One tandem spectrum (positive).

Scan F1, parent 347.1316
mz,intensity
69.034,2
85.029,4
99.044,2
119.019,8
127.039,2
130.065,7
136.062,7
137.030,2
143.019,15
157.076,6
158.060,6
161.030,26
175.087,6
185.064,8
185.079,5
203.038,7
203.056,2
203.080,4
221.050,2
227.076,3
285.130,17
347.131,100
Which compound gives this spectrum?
Precursor loses C6H10O5 to 185.079. Low-mass fragments fit 158.060 C10H8NO+, 157.076 C10H9N2+, 136.062 C5H6N5+, 130.065 C9H8N+, 127.039 C6H7O3+, 99.044 C5H7O2+, 85.029 C4H5O2+. Possible markers: 136.062 (protonated adenine), 130.065 (indole methylene). Collision energy 27.5.

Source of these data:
Source given for the study: Indigofera bungeana
MS platform: Q Exactive
Study: Reference metabolome of Indigofera bungeana, several tissues, redundant spectra removed
